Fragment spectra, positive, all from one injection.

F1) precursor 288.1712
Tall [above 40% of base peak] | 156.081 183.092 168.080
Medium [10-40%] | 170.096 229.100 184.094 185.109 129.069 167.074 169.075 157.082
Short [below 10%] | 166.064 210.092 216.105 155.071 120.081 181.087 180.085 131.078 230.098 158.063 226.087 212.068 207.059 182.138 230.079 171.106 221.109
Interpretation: C16H22N3O2+; most likely C16H21N3O2 as [M+H]+. No structure assigned. A better scan would help confirm this. tR 157 s.
Peak assignments: 120.081 C8H10N+ | 156.081 C11H10N+ | 167.074 C12H9N+• | 168.080 C12H10N+ | 183.092 C12H11N2+ | 210.092 C14H12NO+ (C2H10N2O lost) | 221.109 C15H13N2+ (CH9NO2 lost)

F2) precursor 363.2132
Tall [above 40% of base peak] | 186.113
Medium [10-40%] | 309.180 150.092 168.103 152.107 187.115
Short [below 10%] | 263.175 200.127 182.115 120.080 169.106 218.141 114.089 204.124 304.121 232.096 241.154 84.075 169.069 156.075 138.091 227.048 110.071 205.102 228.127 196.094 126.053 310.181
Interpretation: C16H31N2O7+; most likely C16H30N2O7 as [M+H]+. No structure assigned. tR 179 s.
Peak assignments: 150.092 C9H12NO+ | 152.107 C9H14NO+ | 168.103 C9H14NO2+ | 186.113 C9H16NO3+ | 204.124 C9H18NO4+ | 263.175 C15H23N2O2+

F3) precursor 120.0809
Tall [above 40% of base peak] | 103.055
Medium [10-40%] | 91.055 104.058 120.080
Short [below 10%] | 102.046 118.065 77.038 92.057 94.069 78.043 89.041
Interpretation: Composition C8H10N+; not identified further. A better scan would help confirm this. tR 27 s.
Peak assignments: 77.038 C6H5+ (C2H5N lost) | 91.055 C7H7+ (CH3N lost) | 103.055 C8H7+ (NH3 lost) | 120.080 precursor

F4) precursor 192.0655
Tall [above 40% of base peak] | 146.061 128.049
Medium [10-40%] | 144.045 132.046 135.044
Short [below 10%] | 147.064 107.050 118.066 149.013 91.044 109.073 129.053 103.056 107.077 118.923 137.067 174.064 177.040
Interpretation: [M+H]+ of C10H9NO3; best candidate, uncertain: (2-oxo-2,3-dihydro-1H-indol-3-yl)acetic acid, O=C(O)CC1C(O)=Nc2ccccc21. tR 138 s.
Peak assignments: 107.050 C7H7O+ (C3H3NO2 lost) | 118.066 C8H8N+ (C2H2O3 lost) | 128.049 C9H6N+ (CH2O2 + H2O lost) | 135.044 C8H7O2+ (C2H3NO lost) | 144.045 C9H6NO+ (CH4O2 lost) | 146.061 C9H8NO+ (CH2O2 lost)
Candidates for C10H9NO3 [M+H]+, with the chance of each: (2-oxo-2,3-dihydro-1H-indol-3-yl)acetic acid, O=C(O)CC1C(O)=Nc2ccccc21 62% | 3-(2-hydroxyacetyl)-1,3-dihydroindol-2-one, O=C(CO)C1C(=O)Nc2ccccc21 9% | none of these 29%

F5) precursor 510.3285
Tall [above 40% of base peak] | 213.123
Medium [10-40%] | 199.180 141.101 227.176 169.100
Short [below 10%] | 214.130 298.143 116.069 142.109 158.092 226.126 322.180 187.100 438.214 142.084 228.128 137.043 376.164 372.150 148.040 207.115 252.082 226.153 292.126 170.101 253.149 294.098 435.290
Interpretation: Ion formula probably C25H44N5O6+. tR 180 s.
Peak assignments: 142.109 C5H12N5+ | 214.130 C8H16N5O2+ | 227.176 C12H23N2O2+
Candidates for C25H43N5O6 [M+H]+, with the chance of each: CC(C)CC(N)C(=O)NC(CC(C)C)C(=O)NC(C)C(=O)N1CCCC1C(=O)N1CCCC1C(=O)O (in silico) 12% | CC(C)CC(N)C(=O)NC(C)C(=O)NC(CC(C)C)C(=O)N1CCCC1C(=O)N1CCCC1C(=O)O 5% | none of these 83%

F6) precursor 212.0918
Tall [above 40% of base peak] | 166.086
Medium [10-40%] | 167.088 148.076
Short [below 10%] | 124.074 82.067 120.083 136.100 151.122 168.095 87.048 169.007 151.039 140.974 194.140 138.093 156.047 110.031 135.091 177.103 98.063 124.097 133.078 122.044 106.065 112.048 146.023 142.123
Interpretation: C10H14NO4+; most likely C10H13NO4 as [M+H]+. No structure assigned. A better scan would help confirm this. tR 62 s.
Peak assignments: 148.076 C9H10NO+ (CH2O2 + H2O lost) | 166.086 C9H12NO2+ (CH2O2 lost)

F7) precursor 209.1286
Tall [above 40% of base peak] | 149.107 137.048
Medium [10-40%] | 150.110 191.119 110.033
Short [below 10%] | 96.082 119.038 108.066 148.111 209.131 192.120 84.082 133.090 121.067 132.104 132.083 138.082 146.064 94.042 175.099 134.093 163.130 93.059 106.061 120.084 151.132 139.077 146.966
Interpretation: Ion formula probably C11H17N2O2+. tR 34 s.
Peak assignments: 96.082 C6H10N+ | 137.048 C7H7NO2+• | 149.107 C9H13N2+ (C2H4O2 lost) | 191.119 C11H15N2O+ (H2O lost) | 209.131 precursor

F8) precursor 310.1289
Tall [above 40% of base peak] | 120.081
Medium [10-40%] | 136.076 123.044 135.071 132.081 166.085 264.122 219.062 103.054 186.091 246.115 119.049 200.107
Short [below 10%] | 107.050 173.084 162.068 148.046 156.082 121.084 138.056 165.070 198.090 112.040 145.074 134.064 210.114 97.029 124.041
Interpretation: Ion formula probably C15H20NO6+. tR 30 s.
Peak assignments: 97.029 C5H5O2+ | 103.054 C8H7+ | 107.050 C7H7O+ | 112.040 C5H6NO2+ | 119.049 C8H7O+ | 120.081 C8H10N+ | 123.044 C7H7O2+ | 132.081 C9H10N+ | 136.076 C8H10NO+ | 165.070 C13H9+ | 186.091 C12H12NO+ | 200.107 C13H14NO+

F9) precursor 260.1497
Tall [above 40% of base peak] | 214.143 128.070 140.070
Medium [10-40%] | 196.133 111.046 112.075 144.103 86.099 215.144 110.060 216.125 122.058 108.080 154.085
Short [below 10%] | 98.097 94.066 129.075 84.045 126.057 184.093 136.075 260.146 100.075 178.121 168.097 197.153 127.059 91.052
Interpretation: C12H22NO5+; most likely C12H21NO5 as [M+H]+. No structure assigned. tR 34 s.

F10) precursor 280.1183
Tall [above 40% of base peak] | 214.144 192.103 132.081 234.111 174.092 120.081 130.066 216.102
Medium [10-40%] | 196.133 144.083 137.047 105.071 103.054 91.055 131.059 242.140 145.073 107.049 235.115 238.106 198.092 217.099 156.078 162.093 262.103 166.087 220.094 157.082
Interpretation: C14H18NO5+; most likely C14H17NO5 as [M+H]+. No structure assigned. tR 30 s.
Peak assignments: 91.055 C7H7+ | 103.054 C8H7+ | 107.049 C7H7O+ | 120.081 C8H10N+ | 130.066 C9H8N+ | 132.081 C9H10N+ | 137.047 C7H7NO2+• | 166.087 C9H12NO2+ | 174.092 C11H12NO+ | 192.103 C11H14NO2+ (C3H4O3 lost) | 196.133 C11H18NO2+ (C3O3 lost) | 198.092 C13H12NO+ (CH6O4 lost) | 216.102 C13H14NO2+ (CH2O2 + H2O lost)

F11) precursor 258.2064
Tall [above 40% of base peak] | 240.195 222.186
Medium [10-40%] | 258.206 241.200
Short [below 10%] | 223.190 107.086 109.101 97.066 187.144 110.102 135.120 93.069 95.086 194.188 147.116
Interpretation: Composition C14H28NO3+; not identified further. A better scan would help confirm this. tR 174 s.

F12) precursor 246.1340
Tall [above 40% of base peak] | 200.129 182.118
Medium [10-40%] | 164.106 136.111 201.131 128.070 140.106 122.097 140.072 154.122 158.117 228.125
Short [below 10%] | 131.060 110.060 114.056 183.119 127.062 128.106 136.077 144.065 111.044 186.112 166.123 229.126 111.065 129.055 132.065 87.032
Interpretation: Composition C11H20NO5+; not identified further. A better scan would help confirm this. tR 23 s.
Peak assignments: 110.060 C6H8NO+ | 111.044 C6H7O2+ | 114.056 C5H8NO2+ | 122.097 C8H12N+ | 129.055 C6H9O3+ | 144.065 C6H10NO3+ | 154.122 C9H16NO+ (C2H4O4 lost) | 164.106 C10H14NO+ (CH6O4 lost) | 166.123 C10H16NO+ (CH4O4 lost) | 182.118 C10H16NO2+ (CH2O2 + H2O lost) | 186.112 C9H16NO3+ (C2H4O2 lost) | 200.129 C10H18NO3+ (CH2O2 lost)

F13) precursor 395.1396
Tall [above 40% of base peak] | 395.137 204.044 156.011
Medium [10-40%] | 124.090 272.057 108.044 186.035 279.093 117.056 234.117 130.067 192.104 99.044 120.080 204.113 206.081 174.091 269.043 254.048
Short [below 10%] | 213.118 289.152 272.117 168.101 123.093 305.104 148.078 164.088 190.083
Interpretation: C17H23N4O5S+; most likely C17H22N4O5S as [M+H]+. No structure assigned. Likely class: Benzene and substituted derivatives. tR 160 s.
Peak assignments: 99.044 C5H7O2+ | 108.044 C6H6NO+ | 120.080 C8H10N+ | 156.011 C4H4N4OS+• | 168.101 C7H12N4O+• | 174.091 C11H12NO+ | 190.083 C6H12N3O4+ | 204.113 C11H14N3O+ | 206.081 C9H10N4O2+• | 213.118 C9H17N4S+ | 254.048 C11H12NO4S+ | 272.057 C14H10NO5+ | 279.093 C12H15N4O2S+ | 305.104 C17H13N4O2+ (H10O3S lost) | 395.137 precursor
Candidates for C17H22N4O5S [M+H]+, with the chance of each: Cc1cc(C)nc(NS(=O)(=O)c2ccc(NC3CC(O)C(CO)O3)cc2)n1 (in silico) 17% | none of these 83%

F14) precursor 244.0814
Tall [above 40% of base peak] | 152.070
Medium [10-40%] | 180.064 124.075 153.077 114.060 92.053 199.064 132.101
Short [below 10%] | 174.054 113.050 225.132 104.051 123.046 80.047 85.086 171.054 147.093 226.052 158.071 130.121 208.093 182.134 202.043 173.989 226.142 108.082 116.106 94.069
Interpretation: Ion formula probably C10H14NO6+. tR 40 s.
Peak assignments: 108.082 C7H10N+ | 124.075 C7H10NO+ | 152.070 C8H10NO2+ (C2H4O4 lost)
Candidates for C10H13NO6 [M+H]+, with the chance of each: Cc1ncc(COC(O)C(=O)O)c(CO)c1O 40% | Cc1ncc(CO)c(CO)c1OC(O)C(=O)O 5% | none of these 55%

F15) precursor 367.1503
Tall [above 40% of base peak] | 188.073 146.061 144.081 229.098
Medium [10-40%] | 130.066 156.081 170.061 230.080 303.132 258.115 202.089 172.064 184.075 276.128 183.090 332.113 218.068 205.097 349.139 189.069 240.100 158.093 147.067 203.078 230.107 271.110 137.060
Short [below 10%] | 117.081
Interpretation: [M+H]+ of C17H22N2O7; best candidate, uncertain: 1-beta-D-Glucopyranosyl-L-tryptophan, NC(Cc1cn(C2OC(CO)C(O)C(O)C2O)c2ccccc12)C(=O)O. Likely class: Nucleoside and nucleotide analogues. tR 44 s.
Peak assignments: 130.066 C9H8N+ | 137.060 C8H9O2+ | 144.081 C10H10N+ | 146.061 C9H8NO+ | 156.081 C11H10N+ | 170.061 C11H8NO+ | 172.064 C10H8N2O+• | 183.090 C9H13NO3+• | 184.075 C12H10NO+ | 189.069 C15H9+ | 205.097 C11H13N2O2+ | 218.068 C11H10N2O3+• | 229.098 C13H13N2O2+ | 230.080 C10H14O6+• | 240.100 C12H16O5+• | 303.132 C13H21NO7+• | 332.113 C17H18NO6+ (H2O + NH3 lost) | 349.139 C17H21N2O6+ (H2O lost)
Candidates for C17H22N2O7 [M+H]+, with the chance of each: 1-beta-D-Glucopyranosyl-L-tryptophan, NC(Cc1cn(C2OC(CO)C(O)C(O)C2O)c2ccccc12)C(=O)O 67% | Tryptophan 2-C-mannoside, NC(Cc1c(C2OC(CO)C(O)C(O)C2O)[nH]c2ccccc12)C(=O)O 9% | none of these 24%

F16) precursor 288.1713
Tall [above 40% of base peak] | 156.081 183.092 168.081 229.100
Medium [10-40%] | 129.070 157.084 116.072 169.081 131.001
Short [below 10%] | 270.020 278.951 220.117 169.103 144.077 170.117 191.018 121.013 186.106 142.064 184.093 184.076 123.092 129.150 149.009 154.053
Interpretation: C16H22N3O2+; most likely C16H21N3O2 as [M+H]+. No structure assigned. A better scan would help confirm this. tR 119 s.
Peak assignments: 123.092 C7H11N2+ | 129.070 C10H9+ | 144.077 C5H10N3O2+ | 156.081 C11H10N+ | 168.081 C12H10N+ | 183.092 C12H11N2+ | 184.076 C12H10NO+

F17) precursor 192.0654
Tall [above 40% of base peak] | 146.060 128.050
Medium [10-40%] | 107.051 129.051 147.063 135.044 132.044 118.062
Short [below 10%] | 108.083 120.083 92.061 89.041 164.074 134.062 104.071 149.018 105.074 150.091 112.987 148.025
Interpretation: [M+H]+ of C10H9NO3; best candidate, uncertain: (2-oxo-2,3-dihydro-1H-indol-3-yl)acetic acid, O=C(O)CC1C(O)=Nc2ccccc21. Likely class: Indoles and derivatives. A better scan would help confirm this. tR 136 s.
Peak assignments: 128.050 C9H6N+ (CH2O2 + H2O lost) | 132.044 C8H6NO+ (C2H4O2 lost) | 135.044 C8H7O2+ (C2H3NO lost) | 146.060 C9H8NO+ (CH2O2 lost)
Candidates for C10H9NO3 [M+H]+, with the chance of each: (2-oxo-2,3-dihydro-1H-indol-3-yl)acetic acid, O=C(O)CC1C(O)=Nc2ccccc21 59% | 3-(2-hydroxyacetyl)-1,3-dihydroindol-2-one, O=C(CO)C1C(=O)Nc2ccccc21 8% | none of these 33%

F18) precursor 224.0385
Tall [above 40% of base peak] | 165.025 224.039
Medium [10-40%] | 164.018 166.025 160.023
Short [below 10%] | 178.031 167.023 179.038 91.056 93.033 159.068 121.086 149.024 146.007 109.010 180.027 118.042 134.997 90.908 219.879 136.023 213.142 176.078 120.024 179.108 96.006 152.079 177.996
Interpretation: C10H10NO3S+; most likely C10H9NO3S as [M+H]+. No structure assigned. A better scan would help confirm this. tR 193 s.
Peak assignments: 93.033 C6H5O+ | 160.023 C9H6NS+ (CH2O2 + H2O lost) | 165.025 C8H7NOS+• | 224.039 precursor

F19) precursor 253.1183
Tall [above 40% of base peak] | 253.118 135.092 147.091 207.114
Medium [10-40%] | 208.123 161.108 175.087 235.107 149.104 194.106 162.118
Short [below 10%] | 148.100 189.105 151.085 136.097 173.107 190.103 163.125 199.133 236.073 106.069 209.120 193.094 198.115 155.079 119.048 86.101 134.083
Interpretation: [M+H]+ of C12H16N2O4; best candidate, uncertain: 3-ethyl-2,5-pyrazinedipropanoic acid, CCc1nc(CCC(=O)O)cnc1CCC(=O)O. tR 149 s.
Peak assignments: 135.092 C8H11N2+ | 148.100 C9H12N2+• | 161.108 C10H13N2+ (C2H4O4 lost) | 173.107 C11H13N2+ (CH4O4 lost) | 175.087 C10H11N2O+ (C2H6O3 lost) | 194.106 C10H14N2O2+• | 207.114 C11H15N2O2+ (CH2O2 lost) | 235.107 C12H15N2O3+ (H2O lost) | 253.118 precursor
Candidates for C12H16N2O4 [M+H]+, with the chance of each: 3-ethyl-2,5-pyrazinedipropanoic acid, CCc1nc(CCC(=O)O)cnc1CCC(=O)O 53% | Cc1nc(CCC(=O)O)c(C)nc1CCC(=O)O 11% | none of these 36%

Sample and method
Organism or sample type: Mus musculus
Instrument: impact
Study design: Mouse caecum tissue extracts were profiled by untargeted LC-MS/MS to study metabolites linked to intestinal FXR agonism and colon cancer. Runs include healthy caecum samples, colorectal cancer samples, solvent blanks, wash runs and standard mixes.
Sample: extract: methanol-water (1:1); material: caecum tissue; health: healthy; method: C18 RP-UHPLC, Bruker Maxis Impact, positive ESI
Data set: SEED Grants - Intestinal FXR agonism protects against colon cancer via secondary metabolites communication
